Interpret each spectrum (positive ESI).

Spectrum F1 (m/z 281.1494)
87.055 172 C3H7N2O+
91.055 277 C7H7+
103.053 70
118.085 68
119.050 199 C8H7O+
120.079 117
136.076 999 C8H10NO+
137.079 128
166.084 97
172.075 60
175.089 114
200.071 66 C12H10NO2+ (loss of C2H11NO2)
221.096 84
234.142 87
235.148 69
246.080 104
262.130 58
263.107 116
Result: [M+H]+ of C14H20N2O4; a weak lead is Tyrosyl-Valine, CC(C)C(NC(=O)C(N)Cc1ccc(O)cc1)C(=O)O or something close to it. Confidence 0.58. Observed at 2.4 min.
Structure candidates for C14H20N2O4 [M+H]+, most likely first: Tyrosyl-Valine, CC(C)C(NC(=O)C(N)Cc1ccc(O)cc1)C(=O)O (14%) | CCCC(NC(=O)C(N)Cc1ccc(O)cc1)C(=O)O (in silico) (3%) | not listed (83%)

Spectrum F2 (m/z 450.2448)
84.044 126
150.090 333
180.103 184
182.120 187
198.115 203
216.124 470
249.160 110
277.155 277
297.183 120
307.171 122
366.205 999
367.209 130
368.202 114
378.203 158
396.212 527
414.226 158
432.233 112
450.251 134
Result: Losses from the precursor: H2O to 432.233, 3 H2O to 396.212. Observed at 2.4 min.

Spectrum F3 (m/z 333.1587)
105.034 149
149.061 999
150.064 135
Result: Candidate ion formulas, none certain: C14H26N2O5P+, score 0.13. Observed at 2.1 min.

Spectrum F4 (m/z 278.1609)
86.098 178
91.055 194 C7H7+
108.077 111
120.082 235 C8H10N+
128.043 118
128.108 127 C7H14NO+
136.077 632 C8H10NO+
144.104 125
158.079 178
175.084 148
207.028 122
214.145 519 C11H20NO3+ (loss of CH2O2 + H2O)
221.086 187
232.157 263
242.137 249
259.053 113
260.151 999 C12H22NO5+ (loss of H2O)
263.099 180
Result: Tentative composition C12H24NO6+. Confidence 0.61. Observed at 2.4 min.

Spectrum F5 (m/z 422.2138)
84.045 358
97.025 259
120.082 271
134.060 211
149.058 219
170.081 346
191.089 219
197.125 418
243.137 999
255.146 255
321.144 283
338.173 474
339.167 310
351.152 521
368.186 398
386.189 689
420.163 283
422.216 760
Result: Small ions: 120.082 C8H10N+, 84.045 C4H6NO+. Often a marker: 120.082 (phenylalanine immonium), 84.045 (glutamate or glutamine fragment); isomers are possible. Observed at 2.1 min.

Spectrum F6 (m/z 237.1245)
86.096 45 C5H12N+
103.055 49 C8H7+
120.081 763 C8H10N+
121.083 90
166.088 999 C9H12NO2+ (loss of C3H5NO)
167.090 118
175.116 43
191.120 85
237.124 137 precursor
Result: Ion C12H17N2O3+, likely [M+H]+ of C12H16N2O3; structure open. Likely class: Carboxylic acids and derivatives. A better scan would help confirm this. Confidence 0.93. Observed at 2.5 min.
Structure candidates for C12H16N2O3 [M+H]+, most likely first: Ala-phe, CC(N)C(=O)NC(Cc1ccccc1)C(=O)O (23%) | beta-Ala-Phe, NCCC(=O)NC(Cc1ccccc1)C(=O)O (5%) | not listed (72%)

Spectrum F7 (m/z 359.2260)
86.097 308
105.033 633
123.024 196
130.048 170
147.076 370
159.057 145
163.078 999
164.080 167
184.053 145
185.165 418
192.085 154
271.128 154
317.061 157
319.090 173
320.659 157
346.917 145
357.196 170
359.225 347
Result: Small ions: 147.076 C5H11N2O3+, 86.097 C5H12N+. Often a marker: 86.097 (leucine or isoleucine immonium); isomers are possible. Observed at 2.2 min.

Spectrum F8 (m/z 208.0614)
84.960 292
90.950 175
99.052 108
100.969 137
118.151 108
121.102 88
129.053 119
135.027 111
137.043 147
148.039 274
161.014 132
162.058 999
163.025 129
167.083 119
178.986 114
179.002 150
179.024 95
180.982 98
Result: Tentative composition C10H10NO4+. Observed at 2.2 min.

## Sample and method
Source: Homo sapiens
Instrument: maXis
Study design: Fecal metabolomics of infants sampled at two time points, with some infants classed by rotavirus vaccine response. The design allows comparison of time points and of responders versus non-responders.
Recent antibiotic use: Never
Extract: ethanol extraction
Material: stool
Clinical group: rotavirus vaccine responder
Data set: CMI - UVA Fecal Metabolomics 10.11.2018
Tags: CMI, GNPS, Fecal, Metabolomics
